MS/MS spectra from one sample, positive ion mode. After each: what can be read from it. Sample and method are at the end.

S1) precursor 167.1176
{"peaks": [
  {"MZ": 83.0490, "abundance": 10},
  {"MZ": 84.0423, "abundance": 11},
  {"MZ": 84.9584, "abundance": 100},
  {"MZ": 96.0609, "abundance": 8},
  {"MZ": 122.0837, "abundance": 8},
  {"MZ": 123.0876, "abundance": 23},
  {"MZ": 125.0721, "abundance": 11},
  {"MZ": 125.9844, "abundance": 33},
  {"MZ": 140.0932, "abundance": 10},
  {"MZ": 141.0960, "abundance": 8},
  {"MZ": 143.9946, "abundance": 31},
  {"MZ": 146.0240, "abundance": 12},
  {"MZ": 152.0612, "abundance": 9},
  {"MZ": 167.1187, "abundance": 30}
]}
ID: Best ion formula, uncertain: C9H15N2O+. A better scan would help confirm this. Much of the strong signal is not assigned to this ion. RT 759 s.

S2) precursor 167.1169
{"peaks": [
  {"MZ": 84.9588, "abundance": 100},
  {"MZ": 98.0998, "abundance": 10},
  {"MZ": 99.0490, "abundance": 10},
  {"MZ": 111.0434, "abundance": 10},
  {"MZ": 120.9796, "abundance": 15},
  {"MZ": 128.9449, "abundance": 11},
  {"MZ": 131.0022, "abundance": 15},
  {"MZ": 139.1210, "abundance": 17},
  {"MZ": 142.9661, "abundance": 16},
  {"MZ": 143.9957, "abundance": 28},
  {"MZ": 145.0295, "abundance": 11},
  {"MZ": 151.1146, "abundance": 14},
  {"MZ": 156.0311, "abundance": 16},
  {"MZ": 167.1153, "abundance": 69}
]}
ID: Best ion formula, uncertain: C9H15N2O+. A better scan would help confirm this. Much of the strong signal is not assigned to this ion. RT 759 s.

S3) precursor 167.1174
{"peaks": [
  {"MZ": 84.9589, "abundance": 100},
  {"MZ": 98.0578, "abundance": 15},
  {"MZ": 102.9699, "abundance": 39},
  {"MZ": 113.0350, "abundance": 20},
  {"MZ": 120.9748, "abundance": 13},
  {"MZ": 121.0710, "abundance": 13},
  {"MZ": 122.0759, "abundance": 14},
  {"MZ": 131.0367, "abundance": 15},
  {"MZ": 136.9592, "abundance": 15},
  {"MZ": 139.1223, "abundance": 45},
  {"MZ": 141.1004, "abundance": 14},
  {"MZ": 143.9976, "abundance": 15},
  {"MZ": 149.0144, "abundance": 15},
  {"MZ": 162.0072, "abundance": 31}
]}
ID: Neutral losses: CO to 139.1223. By mass alone: 139.1223 C8H15N2+. RT 764 s.

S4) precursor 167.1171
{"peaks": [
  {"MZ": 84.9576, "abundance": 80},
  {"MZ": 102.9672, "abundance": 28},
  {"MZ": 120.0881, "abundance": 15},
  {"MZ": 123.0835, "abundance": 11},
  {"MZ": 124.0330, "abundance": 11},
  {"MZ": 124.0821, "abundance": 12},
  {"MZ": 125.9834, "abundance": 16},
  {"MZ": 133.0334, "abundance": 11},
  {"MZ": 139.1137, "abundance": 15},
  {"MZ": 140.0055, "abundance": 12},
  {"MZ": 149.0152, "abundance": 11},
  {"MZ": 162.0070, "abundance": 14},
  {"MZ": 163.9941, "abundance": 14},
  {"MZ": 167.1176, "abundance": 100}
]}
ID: Best ion formula, uncertain: C9H15N2O+. A better scan would help confirm this. Much of the strong signal is not assigned to this ion. RT 765 s.

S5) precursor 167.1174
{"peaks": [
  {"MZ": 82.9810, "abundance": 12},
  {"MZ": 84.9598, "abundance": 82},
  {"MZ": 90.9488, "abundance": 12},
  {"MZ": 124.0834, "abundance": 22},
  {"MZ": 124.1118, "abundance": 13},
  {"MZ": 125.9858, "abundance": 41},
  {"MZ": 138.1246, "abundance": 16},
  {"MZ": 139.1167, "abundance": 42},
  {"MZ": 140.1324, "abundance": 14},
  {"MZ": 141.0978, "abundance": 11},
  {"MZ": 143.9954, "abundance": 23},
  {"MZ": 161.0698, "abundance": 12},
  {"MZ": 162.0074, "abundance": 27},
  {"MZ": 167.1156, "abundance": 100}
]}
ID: Best ion formula, uncertain: C9H15N2O+. A better scan would help confirm this. Much of the strong signal is not assigned to this ion. RT 766 s.

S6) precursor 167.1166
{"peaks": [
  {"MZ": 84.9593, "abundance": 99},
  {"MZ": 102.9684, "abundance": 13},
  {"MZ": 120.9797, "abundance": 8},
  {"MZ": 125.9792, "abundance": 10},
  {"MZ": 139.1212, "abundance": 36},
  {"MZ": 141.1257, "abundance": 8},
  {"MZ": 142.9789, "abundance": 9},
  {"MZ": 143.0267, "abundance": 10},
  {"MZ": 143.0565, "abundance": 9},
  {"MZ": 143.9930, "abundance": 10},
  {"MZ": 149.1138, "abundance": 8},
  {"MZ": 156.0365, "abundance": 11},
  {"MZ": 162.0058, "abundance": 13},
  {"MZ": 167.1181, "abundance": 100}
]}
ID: Best ion formula, uncertain: C9H15N2O+. A better scan would help confirm this. Much of the strong signal is not assigned to this ion. RT 767 s.

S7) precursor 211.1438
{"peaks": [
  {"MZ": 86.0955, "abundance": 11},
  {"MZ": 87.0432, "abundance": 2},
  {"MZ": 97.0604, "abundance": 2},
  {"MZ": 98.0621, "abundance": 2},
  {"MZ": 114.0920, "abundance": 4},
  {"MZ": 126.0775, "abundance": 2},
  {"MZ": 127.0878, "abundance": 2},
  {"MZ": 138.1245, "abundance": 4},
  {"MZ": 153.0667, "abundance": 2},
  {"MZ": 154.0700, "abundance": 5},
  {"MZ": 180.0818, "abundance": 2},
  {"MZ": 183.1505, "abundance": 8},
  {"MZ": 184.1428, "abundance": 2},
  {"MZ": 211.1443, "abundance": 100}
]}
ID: [M+H]+ of C11H18N2O2; a weak lead is Cyclo(proline-leucine), CC(C)CC1NC(=O)C2CCCN2C1=O or something close to it. RT 768 s.

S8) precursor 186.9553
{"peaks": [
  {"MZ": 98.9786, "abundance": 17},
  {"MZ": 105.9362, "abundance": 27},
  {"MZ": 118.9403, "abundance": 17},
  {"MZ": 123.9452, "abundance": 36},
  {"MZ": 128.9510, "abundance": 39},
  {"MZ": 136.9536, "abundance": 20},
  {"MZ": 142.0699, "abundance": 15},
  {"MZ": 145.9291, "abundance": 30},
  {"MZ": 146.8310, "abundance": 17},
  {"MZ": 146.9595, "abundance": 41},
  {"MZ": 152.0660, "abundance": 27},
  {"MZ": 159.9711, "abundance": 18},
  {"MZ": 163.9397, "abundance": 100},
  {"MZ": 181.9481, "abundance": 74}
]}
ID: Likely inorganic or metal-containing ion. A better scan would help confirm this. RT 768 s.

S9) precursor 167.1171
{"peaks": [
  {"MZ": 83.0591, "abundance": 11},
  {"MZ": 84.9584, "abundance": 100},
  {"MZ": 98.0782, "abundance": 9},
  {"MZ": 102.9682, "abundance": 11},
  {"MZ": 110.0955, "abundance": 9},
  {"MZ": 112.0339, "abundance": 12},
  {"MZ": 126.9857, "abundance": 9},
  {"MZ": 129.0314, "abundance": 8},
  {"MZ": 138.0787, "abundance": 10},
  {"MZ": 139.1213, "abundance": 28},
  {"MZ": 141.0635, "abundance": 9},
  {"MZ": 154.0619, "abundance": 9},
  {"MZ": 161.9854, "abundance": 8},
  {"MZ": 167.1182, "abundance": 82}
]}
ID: Best ion formula, uncertain: C9H15N2O+. A better scan would help confirm this. Much of the strong signal is not assigned to this ion. RT 768 s.

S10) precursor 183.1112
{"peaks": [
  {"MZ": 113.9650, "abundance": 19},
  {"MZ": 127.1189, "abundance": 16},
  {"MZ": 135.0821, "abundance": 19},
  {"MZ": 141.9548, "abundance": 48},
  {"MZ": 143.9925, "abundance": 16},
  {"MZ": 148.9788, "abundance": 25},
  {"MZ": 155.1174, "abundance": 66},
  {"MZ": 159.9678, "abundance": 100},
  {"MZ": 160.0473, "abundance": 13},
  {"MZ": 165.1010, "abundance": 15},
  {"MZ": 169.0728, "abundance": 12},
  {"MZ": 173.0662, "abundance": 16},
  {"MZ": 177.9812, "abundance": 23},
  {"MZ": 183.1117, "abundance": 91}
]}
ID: Best ion formula, uncertain: C9H15N2O2+. A better scan would help confirm this. Much of the strong signal is not assigned to this ion. RT 769 s.

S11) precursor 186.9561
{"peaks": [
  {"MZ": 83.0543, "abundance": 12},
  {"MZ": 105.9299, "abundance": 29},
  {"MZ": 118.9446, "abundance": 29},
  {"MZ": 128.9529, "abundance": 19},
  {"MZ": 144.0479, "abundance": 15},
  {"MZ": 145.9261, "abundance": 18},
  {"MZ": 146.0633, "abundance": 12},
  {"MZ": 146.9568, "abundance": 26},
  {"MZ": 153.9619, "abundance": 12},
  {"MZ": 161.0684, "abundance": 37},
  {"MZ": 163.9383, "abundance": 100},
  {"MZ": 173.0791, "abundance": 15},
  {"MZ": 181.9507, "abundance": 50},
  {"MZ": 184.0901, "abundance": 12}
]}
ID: Likely inorganic or metal-containing ion. A better scan would help confirm this. RT 769 s.

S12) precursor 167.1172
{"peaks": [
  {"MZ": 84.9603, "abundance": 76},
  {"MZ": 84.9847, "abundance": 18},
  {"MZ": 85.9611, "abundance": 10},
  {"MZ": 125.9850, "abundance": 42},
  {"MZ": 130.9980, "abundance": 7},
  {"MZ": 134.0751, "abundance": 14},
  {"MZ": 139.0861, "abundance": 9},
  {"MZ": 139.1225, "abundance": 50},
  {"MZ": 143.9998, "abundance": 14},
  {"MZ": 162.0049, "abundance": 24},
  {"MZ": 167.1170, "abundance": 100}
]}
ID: Best ion formula, uncertain: C9H15N2O+. A better scan would help confirm this. Much of the strong signal is not assigned to this ion. RT 769 s.

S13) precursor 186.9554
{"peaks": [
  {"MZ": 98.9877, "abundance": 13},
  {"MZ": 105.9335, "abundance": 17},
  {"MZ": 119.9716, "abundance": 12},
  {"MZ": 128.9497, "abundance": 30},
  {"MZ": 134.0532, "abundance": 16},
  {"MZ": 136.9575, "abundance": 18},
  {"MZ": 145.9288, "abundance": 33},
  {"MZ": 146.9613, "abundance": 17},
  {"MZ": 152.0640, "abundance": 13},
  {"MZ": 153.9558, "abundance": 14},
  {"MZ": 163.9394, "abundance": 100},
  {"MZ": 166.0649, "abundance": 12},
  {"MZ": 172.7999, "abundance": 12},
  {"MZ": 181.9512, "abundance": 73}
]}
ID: Likely inorganic or metal-containing ion. A better scan would help confirm this. RT 772 s.

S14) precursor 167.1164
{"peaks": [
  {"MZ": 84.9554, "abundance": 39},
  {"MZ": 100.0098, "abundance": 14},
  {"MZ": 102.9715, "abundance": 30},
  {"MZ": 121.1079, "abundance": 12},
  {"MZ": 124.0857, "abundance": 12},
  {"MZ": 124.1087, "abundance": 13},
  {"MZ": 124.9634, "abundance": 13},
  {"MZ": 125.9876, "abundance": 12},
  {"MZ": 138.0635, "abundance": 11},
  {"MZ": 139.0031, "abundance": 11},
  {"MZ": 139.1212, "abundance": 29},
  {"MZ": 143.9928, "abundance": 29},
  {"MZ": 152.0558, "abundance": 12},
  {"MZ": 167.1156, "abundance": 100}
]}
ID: Best ion formula, uncertain: C9H15N2O+. A better scan would help confirm this. RT 772 s.

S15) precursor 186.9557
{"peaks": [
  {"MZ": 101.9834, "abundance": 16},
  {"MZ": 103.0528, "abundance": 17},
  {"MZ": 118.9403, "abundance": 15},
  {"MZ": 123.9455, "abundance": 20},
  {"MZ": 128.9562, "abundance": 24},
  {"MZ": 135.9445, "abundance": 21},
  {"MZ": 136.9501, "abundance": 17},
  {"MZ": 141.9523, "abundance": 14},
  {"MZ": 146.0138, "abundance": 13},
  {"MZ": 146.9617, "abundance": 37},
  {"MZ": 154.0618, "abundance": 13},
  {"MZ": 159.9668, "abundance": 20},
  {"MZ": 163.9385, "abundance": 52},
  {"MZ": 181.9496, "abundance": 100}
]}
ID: Likely inorganic or metal-containing ion. A better scan would help confirm this. RT 773 s.

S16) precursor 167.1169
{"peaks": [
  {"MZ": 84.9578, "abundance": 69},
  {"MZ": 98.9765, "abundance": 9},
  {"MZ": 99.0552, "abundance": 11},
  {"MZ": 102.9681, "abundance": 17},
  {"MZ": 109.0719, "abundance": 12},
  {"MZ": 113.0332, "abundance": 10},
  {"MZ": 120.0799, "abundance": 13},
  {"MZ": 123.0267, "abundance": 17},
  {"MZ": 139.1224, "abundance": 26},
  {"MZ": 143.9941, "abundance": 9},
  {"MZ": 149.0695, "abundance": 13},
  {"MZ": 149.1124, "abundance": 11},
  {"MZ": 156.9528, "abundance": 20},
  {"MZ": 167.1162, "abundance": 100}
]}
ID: Best ion formula, uncertain: C9H15N2O+. A better scan would help confirm this. Much of the strong signal is not assigned to this ion. RT 774 s.

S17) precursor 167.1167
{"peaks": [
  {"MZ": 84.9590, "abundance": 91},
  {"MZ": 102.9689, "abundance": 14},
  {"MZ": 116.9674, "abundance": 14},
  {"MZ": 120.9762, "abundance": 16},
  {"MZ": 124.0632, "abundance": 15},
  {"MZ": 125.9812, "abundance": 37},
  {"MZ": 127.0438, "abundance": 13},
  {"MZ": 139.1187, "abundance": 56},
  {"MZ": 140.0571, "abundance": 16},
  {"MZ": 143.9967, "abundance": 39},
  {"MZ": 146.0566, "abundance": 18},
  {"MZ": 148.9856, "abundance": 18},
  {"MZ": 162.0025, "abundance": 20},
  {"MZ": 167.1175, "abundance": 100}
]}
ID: Best ion formula, uncertain: C9H15N2O+. A better scan would help confirm this. Much of the strong signal is not assigned to this ion. RT 776 s.

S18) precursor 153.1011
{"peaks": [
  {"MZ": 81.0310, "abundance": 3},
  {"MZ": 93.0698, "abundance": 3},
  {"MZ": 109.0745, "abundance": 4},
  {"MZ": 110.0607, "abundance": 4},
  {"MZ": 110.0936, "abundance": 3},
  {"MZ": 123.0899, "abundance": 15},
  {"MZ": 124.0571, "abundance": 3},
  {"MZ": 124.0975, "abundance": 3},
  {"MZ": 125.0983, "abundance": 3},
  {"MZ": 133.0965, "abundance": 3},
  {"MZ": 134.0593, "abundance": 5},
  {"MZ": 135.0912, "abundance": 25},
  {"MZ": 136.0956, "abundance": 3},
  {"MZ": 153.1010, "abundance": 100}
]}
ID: C8H13N2O+; most likely C8H12N2O as [M+H]+. No structure assigned. A better scan would help confirm this. RT 778 s.
Peaks: 93.0698 C7H9+ | 109.0745 C6H9N2+ | 110.0607 C6H8NO+ | 123.0899 C7H11N2+ | 135.0912 C8H11N2+ | 153.1010 precursor
Candidates for C8H12N2O [M+H]+, with the chance of each: 2-(3,6-dimethylpyrazin-2-yl)ethanol, Cc1cnc(C)c(CCO)n1 (30%) | 2-(5,6-dimethylpyrazin-2-yl)ethanol, Cc1ncc(CCO)nc1C (6%) | Cc1cnc(CCO)c(C)n1 (in silico) (5%) | none of these (59%)

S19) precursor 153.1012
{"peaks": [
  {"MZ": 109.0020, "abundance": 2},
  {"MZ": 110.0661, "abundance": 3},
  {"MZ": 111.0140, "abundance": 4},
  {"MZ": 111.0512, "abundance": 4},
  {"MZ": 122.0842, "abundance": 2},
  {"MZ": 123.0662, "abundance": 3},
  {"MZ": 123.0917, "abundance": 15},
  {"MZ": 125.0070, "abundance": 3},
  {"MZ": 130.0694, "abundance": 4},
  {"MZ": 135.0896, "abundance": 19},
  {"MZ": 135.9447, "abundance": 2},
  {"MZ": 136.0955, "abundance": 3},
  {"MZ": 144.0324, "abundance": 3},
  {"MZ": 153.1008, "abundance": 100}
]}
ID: C8H13N2O+; most likely C8H12N2O as [M+H]+. No structure assigned. A better scan would help confirm this. RT 779 s.
Peaks: 123.0917 C7H11N2+ | 135.0896 C8H11N2+ | 153.1008 precursor
Candidates for C8H12N2O [M+H]+, with the chance of each: 2-(3,6-dimethylpyrazin-2-yl)ethanol, Cc1cnc(C)c(CCO)n1 (30%) | 2-(5,6-dimethylpyrazin-2-yl)ethanol, Cc1ncc(CCO)nc1C (6%) | Cc1cnc(CCO)c(C)n1 (in silico) (5%) | none of these (59%)

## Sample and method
Species: Escherichia coli
Acquired on: maXis 4G
Material: culture supernatant
Medium: tryptic soy broth
Extract: solid-phase extraction, methanol eluate
Study: AMG Bloom Attack
Keywords: bacteria, cultures, bloom
Accession: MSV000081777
